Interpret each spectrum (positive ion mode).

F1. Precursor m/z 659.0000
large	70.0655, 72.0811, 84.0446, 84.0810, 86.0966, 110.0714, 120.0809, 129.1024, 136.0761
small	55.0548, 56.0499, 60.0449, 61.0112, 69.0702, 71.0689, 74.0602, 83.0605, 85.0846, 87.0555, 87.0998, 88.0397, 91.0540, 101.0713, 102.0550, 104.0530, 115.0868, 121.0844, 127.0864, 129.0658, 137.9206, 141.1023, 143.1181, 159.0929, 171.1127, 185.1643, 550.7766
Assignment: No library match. No confident formula. Fragments with one fitting formula: 136.0761 C8H10NO+, 129.1024 C6H13N2O+, 120.0809 C8H10N+, 110.0714 C5H8N3+, 102.0550 C4H8NO2+, 87.0555 C3H7N2O+, 86.0966 C5H12N+, 84.0810 C5H10N+, 84.0446 C4H6NO+, 74.0602 C3H8NO+, 72.0811 C4H10N+, 70.0655 C4H8N+, 69.0702 C5H9+, 60.0449 C2H6NO+, 56.0499 C3H6N+, 55.0548 C4H7+. Retention time: 4.6 min.

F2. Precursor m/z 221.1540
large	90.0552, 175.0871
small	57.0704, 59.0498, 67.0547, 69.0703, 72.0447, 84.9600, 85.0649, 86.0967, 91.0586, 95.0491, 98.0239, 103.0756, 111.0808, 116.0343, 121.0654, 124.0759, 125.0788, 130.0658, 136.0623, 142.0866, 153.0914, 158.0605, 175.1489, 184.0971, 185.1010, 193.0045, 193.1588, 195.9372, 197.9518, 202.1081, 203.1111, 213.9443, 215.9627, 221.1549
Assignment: Best ion formula, uncertain: C14H21O2+. The call may need more than this one scan. Much of the strong signal is not assigned to this ion. Retention time: 0.5 min.

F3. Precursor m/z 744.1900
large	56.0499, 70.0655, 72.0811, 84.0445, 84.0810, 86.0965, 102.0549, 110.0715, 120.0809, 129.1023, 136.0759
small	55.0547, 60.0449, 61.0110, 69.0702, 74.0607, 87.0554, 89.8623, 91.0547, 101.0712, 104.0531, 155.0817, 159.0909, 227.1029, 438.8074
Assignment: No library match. Ranked ion formulas (unconfirmed): C21H38N5O24+, score 0.33. Fragments with one fitting formula: 155.0817 C7H11N2O2+, 136.0759 C8H10NO+, 129.1023 C6H13N2O+, 120.0809 C8H10N+, 110.0715 C5H8N3+, 102.0549 C4H8NO2+, 101.0712 C4H9N2O+, 91.0547 C7H7+, 87.0554 C3H7N2O+, 86.0965 C5H12N+, 84.0810 C5H10N+, 84.0445 C4H6NO+, 74.0607 C3H8NO+, 72.0811 C4H10N+, 70.0655 C4H8N+, 69.0702 C5H9+, 60.0449 C2H6NO+, 56.0499 C3H6N+, 55.0547 C4H7+. Retention time: 4.0 min.

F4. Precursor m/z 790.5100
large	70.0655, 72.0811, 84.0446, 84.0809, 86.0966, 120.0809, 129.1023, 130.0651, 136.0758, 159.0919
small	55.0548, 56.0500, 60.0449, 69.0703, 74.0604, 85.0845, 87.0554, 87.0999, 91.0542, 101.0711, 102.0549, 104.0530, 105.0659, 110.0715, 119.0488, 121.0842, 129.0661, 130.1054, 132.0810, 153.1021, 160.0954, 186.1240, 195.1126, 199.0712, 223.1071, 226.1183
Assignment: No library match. No confident formula. Fragments with one fitting formula: 159.0919 C10H11N2+, 136.0758 C8H10NO+, 132.0810 C9H10N+, 130.0651 C9H8N+, 129.1023 C6H13N2O+, 129.0661 C5H9N2O2+, 120.0809 C8H10N+, 110.0715 C5H8N3+, 105.0659 C3H9N2O2+, 102.0549 C4H8NO2+, 101.0711 C4H9N2O+, 87.0554 C3H7N2O+, 86.0966 C5H12N+, 84.0809 C5H10N+, 84.0446 C4H6NO+, 74.0604 C3H8NO+, 72.0811 C4H10N+, 70.0655 C4H8N+, 69.0703 C5H9+, 60.0449 C2H6NO+, 56.0500 C3H6N+, 55.0548 C4H7+. Retention time: 3.9 min.

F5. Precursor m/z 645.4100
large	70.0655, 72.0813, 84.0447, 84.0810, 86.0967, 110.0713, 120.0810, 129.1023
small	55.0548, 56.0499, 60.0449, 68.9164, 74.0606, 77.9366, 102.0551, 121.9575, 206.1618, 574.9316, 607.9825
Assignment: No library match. Ranked ion formulas (unconfirmed): C36H57N2O8+, score 0.09. Fragments with one fitting formula: 129.1023 C6H13N2O+, 120.0810 C8H10N+, 110.0713 C5H8N3+, 102.0551 C4H8NO2+, 86.0967 C5H12N+, 84.0810 C5H10N+, 84.0447 C4H6NO+, 74.0606 C3H8NO+, 72.0813 C4H10N+, 70.0655 C4H8N+, 60.0449 C2H6NO+, 56.0499 C3H6N+, 55.0548 C4H7+. Retention time: 3.5 min.

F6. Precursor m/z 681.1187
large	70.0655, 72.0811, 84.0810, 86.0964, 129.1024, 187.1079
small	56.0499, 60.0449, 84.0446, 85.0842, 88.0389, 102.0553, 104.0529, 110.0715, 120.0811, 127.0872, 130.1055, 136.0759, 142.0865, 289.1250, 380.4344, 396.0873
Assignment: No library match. No confident formula. Fragments with one fitting formula: 129.1024 C6H13N2O+, 120.0811 C8H10N+, 110.0715 C5H8N3+, 102.0553 C4H8NO2+, 86.0964 C5H12N+, 84.0810 C5H10N+, 84.0446 C4H6NO+, 72.0811 C4H10N+, 70.0655 C4H8N+, 56.0499 C3H6N+. Retention time: 3.5 min.

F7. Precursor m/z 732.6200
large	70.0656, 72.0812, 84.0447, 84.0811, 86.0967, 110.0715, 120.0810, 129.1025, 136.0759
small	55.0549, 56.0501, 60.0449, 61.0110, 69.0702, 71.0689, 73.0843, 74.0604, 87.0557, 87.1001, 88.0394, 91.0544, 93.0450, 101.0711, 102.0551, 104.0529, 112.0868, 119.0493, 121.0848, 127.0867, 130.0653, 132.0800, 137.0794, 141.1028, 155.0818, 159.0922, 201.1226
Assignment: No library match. No confident formula. Fragments with one fitting formula: 159.0922 C10H11N2+, 136.0759 C8H10NO+, 129.1025 C6H13N2O+, 120.0810 C8H10N+, 110.0715 C5H8N3+, 102.0551 C4H8NO2+, 101.0711 C4H9N2O+, 91.0544 C7H7+, 87.0557 C3H7N2O+, 86.0967 C5H12N+, 84.0811 C5H10N+, 84.0447 C4H6NO+, 74.0604 C3H8NO+, 72.0812 C4H10N+, 70.0656 C4H8N+, 69.0702 C5H9+, 60.0449 C2H6NO+, 56.0501 C3H6N+, 55.0549 C4H7+. Retention time: 4.7 min.

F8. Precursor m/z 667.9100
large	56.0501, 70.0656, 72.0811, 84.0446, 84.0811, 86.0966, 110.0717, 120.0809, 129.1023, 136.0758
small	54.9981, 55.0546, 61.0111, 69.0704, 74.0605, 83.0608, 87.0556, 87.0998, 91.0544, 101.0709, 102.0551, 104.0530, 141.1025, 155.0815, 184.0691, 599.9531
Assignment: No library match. No confident formula. Fragments with one fitting formula: 155.0815 C7H11N2O2+, 136.0758 C8H10NO+, 129.1023 C6H13N2O+, 120.0809 C8H10N+, 110.0717 C5H8N3+, 102.0551 C4H8NO2+, 101.0709 C4H9N2O+, 91.0544 C7H7+, 87.0556 C3H7N2O+, 86.0966 C5H12N+, 84.0811 C5H10N+, 84.0446 C4H6NO+, 83.0608 C4H7N2+, 74.0605 C3H8NO+, 72.0811 C4H10N+, 70.0656 C4H8N+, 56.0501 C3H6N+. Retention time: 4.2 min.

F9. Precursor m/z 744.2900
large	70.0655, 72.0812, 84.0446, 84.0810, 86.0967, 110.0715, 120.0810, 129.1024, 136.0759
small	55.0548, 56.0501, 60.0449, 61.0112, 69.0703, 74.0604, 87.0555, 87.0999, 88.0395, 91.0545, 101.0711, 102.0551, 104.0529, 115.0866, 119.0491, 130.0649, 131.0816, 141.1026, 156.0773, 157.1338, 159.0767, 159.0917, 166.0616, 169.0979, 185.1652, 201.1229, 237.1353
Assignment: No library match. No confident formula. Fragments with one fitting formula: 159.0917 C10H11N2+, 159.0767 C6H11N2O3+, 156.0773 C6H10N3O2+, 136.0759 C8H10NO+, 131.0816 C5H11N2O2+, 129.1024 C6H13N2O+, 120.0810 C8H10N+, 110.0715 C5H8N3+, 102.0551 C4H8NO2+, 101.0711 C4H9N2O+, 87.0555 C3H7N2O+, 86.0967 C5H12N+, 84.0810 C5H10N+, 84.0446 C4H6NO+, 72.0812 C4H10N+, 70.0655 C4H8N+, 69.0703 C5H9+, 60.0449 C2H6NO+, 56.0501 C3H6N+, 55.0548 C4H7+. Retention time: 4.8 min.

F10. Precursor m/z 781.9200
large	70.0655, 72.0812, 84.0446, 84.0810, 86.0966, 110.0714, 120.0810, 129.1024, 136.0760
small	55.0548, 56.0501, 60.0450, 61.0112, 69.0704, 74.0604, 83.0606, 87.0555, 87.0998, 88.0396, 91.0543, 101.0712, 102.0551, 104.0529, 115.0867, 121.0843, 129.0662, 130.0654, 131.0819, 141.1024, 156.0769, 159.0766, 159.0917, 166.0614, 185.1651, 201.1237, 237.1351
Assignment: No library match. No confident formula. Fragments with one fitting formula: 159.0917 C10H11N2+, 156.0769 C6H10N3O2+, 136.0760 C8H10NO+, 131.0819 C5H11N2O2+, 129.1024 C6H13N2O+, 120.0810 C8H10N+, 110.0714 C5H8N3+, 102.0551 C4H8NO2+, 101.0712 C4H9N2O+, 87.0555 C3H7N2O+, 86.0966 C5H12N+, 84.0810 C5H10N+, 84.0446 C4H6NO+, 72.0812 C4H10N+, 70.0655 C4H8N+, 69.0704 C5H9+, 60.0450 C2H6NO+, 56.0501 C3H6N+, 55.0548 C4H7+. Retention time: 4.8 min.

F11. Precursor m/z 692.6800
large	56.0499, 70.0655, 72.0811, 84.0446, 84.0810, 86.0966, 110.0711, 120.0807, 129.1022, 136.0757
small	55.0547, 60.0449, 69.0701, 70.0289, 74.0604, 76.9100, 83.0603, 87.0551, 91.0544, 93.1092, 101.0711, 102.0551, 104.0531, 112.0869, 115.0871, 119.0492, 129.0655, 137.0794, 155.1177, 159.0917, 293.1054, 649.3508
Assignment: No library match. No confident formula. Fragments with one fitting formula: 136.0757 C8H10NO+, 129.1022 C6H13N2O+, 129.0655 C5H9N2O2+, 120.0807 C8H10N+, 110.0711 C5H8N3+, 102.0551 C4H8NO2+, 91.0544 C7H7+, 87.0551 C3H7N2O+, 86.0966 C5H12N+, 84.0810 C5H10N+, 84.0446 C4H6NO+, 74.0604 C3H8NO+, 72.0811 C4H10N+, 70.0655 C4H8N+, 69.0701 C5H9+, 60.0449 C2H6NO+, 56.0499 C3H6N+, 55.0547 C4H7+. Retention time: 4.0 min.

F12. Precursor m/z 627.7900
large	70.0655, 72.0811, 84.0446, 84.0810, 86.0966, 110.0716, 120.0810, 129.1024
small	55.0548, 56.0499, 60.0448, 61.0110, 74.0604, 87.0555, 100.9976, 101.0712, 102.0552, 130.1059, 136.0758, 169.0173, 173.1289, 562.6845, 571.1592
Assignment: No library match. No confident formula. Fragments with one fitting formula: 136.0758 C8H10NO+, 129.1024 C6H13N2O+, 120.0810 C8H10N+, 110.0716 C5H8N3+, 102.0552 C4H8NO2+, 87.0555 C3H7N2O+, 86.0966 C5H12N+, 84.0810 C5H10N+, 84.0446 C4H6NO+, 72.0811 C4H10N+, 70.0655 C4H8N+, 60.0448 C2H6NO+, 55.0548 C4H7+. Retention time: 3.8 min.

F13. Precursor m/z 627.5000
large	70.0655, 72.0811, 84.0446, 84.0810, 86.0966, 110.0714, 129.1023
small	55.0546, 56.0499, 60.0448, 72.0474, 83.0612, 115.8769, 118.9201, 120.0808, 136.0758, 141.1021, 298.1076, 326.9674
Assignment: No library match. No confident formula. Fragments with one fitting formula: 136.0758 C8H10NO+, 129.1023 C6H13N2O+, 120.0808 C8H10N+, 110.0714 C5H8N3+, 86.0966 C5H12N+, 84.0810 C5H10N+, 84.0446 C4H6NO+, 72.0811 C4H10N+, 70.0655 C4H8N+. Retention time: 3.5 min.

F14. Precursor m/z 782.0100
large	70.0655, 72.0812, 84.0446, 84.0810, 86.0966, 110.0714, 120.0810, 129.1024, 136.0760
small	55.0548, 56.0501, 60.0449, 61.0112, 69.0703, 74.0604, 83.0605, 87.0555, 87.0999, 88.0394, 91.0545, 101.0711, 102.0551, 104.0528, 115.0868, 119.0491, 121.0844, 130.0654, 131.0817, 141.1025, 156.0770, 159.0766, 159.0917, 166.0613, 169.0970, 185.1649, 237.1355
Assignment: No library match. No confident formula. Fragments with one fitting formula: 159.0917 C10H11N2+, 136.0760 C8H10NO+, 131.0817 C5H11N2O2+, 129.1024 C6H13N2O+, 120.0810 C8H10N+, 110.0714 C5H8N3+, 102.0551 C4H8NO2+, 101.0711 C4H9N2O+, 87.0555 C3H7N2O+, 86.0966 C5H12N+, 84.0810 C5H10N+, 84.0446 C4H6NO+, 74.0604 C3H8NO+, 72.0812 C4H10N+, 70.0655 C4H8N+, 69.0703 C5H9+, 60.0449 C2H6NO+, 56.0501 C3H6N+, 55.0548 C4H7+. Retention time: 4.8 min.

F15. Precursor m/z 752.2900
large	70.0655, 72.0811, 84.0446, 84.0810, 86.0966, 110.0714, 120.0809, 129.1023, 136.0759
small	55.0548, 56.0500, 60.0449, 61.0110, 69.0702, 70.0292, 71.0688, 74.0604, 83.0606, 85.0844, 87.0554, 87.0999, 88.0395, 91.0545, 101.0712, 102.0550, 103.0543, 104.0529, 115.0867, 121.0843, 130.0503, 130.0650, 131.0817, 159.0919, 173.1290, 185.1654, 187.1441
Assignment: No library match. No confident formula. Fragments with one fitting formula: 159.0919 C10H11N2+, 136.0759 C8H10NO+, 130.0650 C9H8N+, 129.1023 C6H13N2O+, 120.0809 C8H10N+, 110.0714 C5H8N3+, 102.0550 C4H8NO2+, 101.0712 C4H9N2O+, 87.0554 C3H7N2O+, 86.0966 C5H12N+, 84.0810 C5H10N+, 84.0446 C4H6NO+, 74.0604 C3H8NO+, 72.0811 C4H10N+, 70.0655 C4H8N+, 69.0702 C5H9+, 60.0449 C2H6NO+, 56.0500 C3H6N+, 55.0548 C4H7+. Retention time: 4.6 min.

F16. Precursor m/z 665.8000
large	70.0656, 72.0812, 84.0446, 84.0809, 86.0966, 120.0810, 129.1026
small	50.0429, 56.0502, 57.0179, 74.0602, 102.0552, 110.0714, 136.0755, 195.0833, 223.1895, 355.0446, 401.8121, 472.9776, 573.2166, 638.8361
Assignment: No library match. No confident formula. Fragments with one fitting formula: 129.1026 C6H13N2O+, 120.0810 C8H10N+, 110.0714 C5H8N3+, 102.0552 C4H8NO2+, 86.0966 C5H12N+, 84.0809 C5H10N+, 84.0446 C4H6NO+, 74.0602 C3H8NO+, 72.0812 C4H10N+, 70.0656 C4H8N+, 56.0502 C3H6N+. Retention time: 3.5 min.

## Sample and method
Sample origin: Mus musculus
Instrument: Q Exactive
Method: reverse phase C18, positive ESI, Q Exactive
Extract: methanol-water (1:1)
Material: ileum
Data set: ABX 3D Mouse Plates 1-16
Repository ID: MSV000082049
